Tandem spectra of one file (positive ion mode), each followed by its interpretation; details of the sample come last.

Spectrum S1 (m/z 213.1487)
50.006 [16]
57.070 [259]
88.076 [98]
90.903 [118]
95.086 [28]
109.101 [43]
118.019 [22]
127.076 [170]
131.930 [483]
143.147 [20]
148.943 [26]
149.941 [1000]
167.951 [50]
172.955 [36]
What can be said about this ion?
Ion formula probably C12H21O3+. Some main peaks are unassigned, so the spectrum may be mixed. It comes off at 210 s.

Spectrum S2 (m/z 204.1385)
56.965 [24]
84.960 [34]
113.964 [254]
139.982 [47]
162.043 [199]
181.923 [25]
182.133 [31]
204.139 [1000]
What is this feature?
Ion formula probably C13H18NO+. Another ion of the same compound would help confirm this. It comes off at 213 s.

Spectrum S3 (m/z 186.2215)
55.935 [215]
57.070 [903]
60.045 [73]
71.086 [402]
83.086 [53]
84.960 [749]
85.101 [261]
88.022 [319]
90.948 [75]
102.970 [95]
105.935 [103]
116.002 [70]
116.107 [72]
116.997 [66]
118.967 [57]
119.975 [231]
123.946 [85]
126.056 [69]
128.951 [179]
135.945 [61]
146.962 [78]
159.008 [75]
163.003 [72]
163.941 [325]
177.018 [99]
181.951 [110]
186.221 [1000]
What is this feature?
The ion is C12H28N+. It comes off at 212 s.

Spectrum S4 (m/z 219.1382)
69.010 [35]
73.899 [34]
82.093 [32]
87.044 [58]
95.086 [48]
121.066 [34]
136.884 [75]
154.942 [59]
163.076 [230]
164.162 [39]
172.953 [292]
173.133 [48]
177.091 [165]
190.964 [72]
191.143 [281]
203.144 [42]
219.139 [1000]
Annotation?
The ion is C14H19O2+. This scan alone may not settle the call. (p = 0.94). It comes off at 213 s.
Fragment ions: 87.044 C4H7O2+ | 95.086 C7H11+ | 163.076 C10H11O2+ | 173.133 C13H17+ | 177.091 C11H13O2+ | 191.143 C13H19O+ | 219.139 C14H19O2+ precursor

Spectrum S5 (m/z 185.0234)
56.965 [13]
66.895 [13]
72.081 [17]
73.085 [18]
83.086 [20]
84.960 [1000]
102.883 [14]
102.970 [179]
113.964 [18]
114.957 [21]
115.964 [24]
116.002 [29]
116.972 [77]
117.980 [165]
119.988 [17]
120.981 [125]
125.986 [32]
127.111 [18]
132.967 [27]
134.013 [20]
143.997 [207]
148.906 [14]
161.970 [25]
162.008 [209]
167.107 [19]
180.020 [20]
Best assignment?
Reads as calcium adduct ion (CaC5H9N2O3+). (p = 0.93). It comes off at 206 s.

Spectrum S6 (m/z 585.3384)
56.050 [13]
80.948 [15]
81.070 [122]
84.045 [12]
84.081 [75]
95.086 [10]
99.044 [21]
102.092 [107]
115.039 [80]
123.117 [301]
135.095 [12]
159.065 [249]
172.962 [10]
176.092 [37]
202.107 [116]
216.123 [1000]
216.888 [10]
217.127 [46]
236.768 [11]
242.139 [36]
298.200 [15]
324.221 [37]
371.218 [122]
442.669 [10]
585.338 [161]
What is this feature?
Ion formula probably C29H49N2O10+. (p = 0.58). It comes off at 207 s.
Fragment ions: 81.070 C6H9+ | 84.081 C5H10N+ | 102.092 C5H12NO+ | 115.039 C5H7O3+ | 123.117 C9H15+ | 159.065 C7H11O4+ | 202.107 C9H16NO4+ | 216.123 C10H18NO4+ | 371.218 C18H31N2O6+ | 585.338 C29H49N2O10+ precursor

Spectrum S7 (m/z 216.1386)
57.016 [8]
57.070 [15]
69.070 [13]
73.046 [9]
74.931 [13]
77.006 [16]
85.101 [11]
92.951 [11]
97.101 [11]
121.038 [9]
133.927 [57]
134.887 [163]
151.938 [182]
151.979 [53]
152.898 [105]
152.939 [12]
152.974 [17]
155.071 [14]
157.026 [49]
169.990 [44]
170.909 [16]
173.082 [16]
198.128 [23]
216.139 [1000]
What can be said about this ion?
The ion is C14H18NO+. This scan alone may not settle the call. It comes off at 212 s.

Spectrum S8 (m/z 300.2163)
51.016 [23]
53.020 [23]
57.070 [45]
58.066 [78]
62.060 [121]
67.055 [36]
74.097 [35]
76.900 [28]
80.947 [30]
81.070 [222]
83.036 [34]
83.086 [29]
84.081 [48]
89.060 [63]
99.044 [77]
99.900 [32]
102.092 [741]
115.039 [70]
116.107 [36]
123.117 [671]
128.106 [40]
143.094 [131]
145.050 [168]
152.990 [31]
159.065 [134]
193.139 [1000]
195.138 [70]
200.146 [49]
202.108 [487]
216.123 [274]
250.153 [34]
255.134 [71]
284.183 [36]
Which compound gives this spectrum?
Ion formula probably C16H30NO4+. This scan alone may not settle the call. (p = 0.89). It comes off at 203 s.
Fragment ions: 57.070 C4H9+ | 58.066 C3H8N+ | 62.060 C2H8NO+ | 81.070 C6H9+ | 84.081 C5H10N+ | 99.044 C5H7O2+ | 102.092 C5H12NO+ | 115.039 C5H7O3+ | 123.117 C9H15+ | 145.050 C6H9O4+ | 159.065 C7H11O4+ | 195.138 C12H19O2+ | 202.108 C9H16NO4+ | 216.123 C10H18NO4+

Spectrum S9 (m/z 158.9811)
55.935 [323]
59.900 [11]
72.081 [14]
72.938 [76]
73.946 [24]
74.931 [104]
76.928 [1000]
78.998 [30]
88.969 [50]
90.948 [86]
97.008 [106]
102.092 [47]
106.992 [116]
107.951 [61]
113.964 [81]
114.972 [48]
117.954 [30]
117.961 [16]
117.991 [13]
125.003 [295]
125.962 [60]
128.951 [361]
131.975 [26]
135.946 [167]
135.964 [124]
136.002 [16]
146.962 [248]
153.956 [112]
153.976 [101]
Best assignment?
Reads as inorganic or metal-containing ion. (p = 0.80). It comes off at 207 s.

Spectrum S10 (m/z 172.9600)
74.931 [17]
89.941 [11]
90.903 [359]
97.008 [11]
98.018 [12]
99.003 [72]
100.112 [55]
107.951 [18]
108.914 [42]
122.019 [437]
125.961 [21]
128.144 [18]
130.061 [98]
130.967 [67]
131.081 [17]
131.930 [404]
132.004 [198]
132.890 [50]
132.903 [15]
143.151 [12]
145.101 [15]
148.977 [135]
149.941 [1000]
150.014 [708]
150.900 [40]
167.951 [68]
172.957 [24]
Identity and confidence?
Reads as inorganic or metal-containing ion. (p = 0.80). It comes off at 209 s.

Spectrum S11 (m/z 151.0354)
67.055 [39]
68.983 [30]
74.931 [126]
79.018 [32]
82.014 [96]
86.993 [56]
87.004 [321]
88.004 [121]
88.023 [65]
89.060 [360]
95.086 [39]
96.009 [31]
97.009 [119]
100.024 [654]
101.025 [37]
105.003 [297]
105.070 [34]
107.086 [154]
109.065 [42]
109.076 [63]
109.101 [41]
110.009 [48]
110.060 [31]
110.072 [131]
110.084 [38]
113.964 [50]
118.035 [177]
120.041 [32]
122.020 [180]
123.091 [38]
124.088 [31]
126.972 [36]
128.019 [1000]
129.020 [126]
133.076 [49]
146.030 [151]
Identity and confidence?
Reads as magnesium adduct ion (MgC5H7N2O2+). (p = 0.64). It comes off at 204 s.

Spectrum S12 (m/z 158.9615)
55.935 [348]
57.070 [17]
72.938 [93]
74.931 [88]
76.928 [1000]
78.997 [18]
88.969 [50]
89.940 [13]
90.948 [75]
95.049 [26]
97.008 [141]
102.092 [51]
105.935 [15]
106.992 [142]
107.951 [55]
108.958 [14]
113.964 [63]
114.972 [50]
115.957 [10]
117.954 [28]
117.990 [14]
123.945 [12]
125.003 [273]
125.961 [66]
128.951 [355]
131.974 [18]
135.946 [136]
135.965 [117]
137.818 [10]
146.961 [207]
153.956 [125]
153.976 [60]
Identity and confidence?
Reads as inorganic or metal-containing ion. (p = 0.80). It comes off at 202 s.

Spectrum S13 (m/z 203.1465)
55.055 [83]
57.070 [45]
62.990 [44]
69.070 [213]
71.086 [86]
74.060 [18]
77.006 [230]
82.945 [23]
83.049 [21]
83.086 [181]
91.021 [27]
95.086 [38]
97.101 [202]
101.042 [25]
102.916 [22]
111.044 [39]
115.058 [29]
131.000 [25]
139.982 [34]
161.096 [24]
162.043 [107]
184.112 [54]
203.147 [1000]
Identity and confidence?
Likely formula C11H22OS ([M+H]+, ion C11H23OS+). (p = 0.72). It comes off at 203 s.
Fragment ions: 55.055 C4H7+ | 57.070 C4H9+ | 62.990 CH3OS+ | 69.070 C5H9+ | 71.086 C5H11+ | 77.006 C2H5OS+ | 83.049 C5H7O+ | 83.086 C6H11+ | 91.021 C3H7OS+ | 95.086 C7H11+ | 97.101 C7H13+ | 101.042 C5H9S+ | 115.058 C6H11S+ | 203.147 C11H23OS+ precursor

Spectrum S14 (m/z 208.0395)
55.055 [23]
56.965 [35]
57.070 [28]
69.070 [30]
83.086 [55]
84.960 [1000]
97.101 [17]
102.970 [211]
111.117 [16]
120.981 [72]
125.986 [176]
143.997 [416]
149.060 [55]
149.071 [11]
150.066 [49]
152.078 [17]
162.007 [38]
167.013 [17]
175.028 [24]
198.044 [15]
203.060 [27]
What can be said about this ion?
Reads as calcium adduct ion (CaC7H10N3O2+). (p = 0.80). It comes off at 202 s.

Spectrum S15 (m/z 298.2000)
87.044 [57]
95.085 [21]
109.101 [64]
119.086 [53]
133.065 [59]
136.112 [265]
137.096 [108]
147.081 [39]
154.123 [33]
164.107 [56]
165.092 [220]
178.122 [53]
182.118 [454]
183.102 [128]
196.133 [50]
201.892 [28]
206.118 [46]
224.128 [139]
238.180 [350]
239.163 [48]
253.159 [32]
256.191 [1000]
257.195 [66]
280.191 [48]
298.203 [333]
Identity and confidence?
Ion formula probably C16H28NO4+. (p = 0.81). It comes off at 205 s.
Fragment ions: 87.044 C4H7O2+ | 109.101 C8H13+ | 119.086 C9H11+ | 133.065 C9H9O+ | 136.112 C9H14N+ | 137.096 C9H13O+ | 164.107 C10H14NO+ | 165.092 C10H13O2+ | 178.122 C11H16NO+ | 182.118 C10H16NO2+ | 183.102 C10H15O3+ | 196.133 C11H18NO2+ | 224.128 C12H18NO3+ | 238.180 C14H24NO2+ | 239.163 C14H23O3+ | 256.191 C14H26NO3+ | 280.191 C16H26NO3+ | 298.203 C16H28NO4+ precursor

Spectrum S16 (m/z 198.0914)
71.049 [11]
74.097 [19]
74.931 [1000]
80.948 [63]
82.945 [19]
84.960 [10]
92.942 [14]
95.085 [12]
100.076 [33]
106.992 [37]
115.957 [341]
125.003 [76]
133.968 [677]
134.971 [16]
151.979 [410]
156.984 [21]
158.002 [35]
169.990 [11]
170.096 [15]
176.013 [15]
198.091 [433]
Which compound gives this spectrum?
Reads as calcium adduct ion (CaC7H16N3O+). (p = 0.53). It comes off at 211 s.

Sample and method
Source given for the study: environmental samples
Mass spectrometer: Q Exactive
Preparation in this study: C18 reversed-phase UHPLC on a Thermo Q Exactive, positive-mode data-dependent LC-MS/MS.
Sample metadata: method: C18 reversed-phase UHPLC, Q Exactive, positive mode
Study: EMP 500 Metabolomics
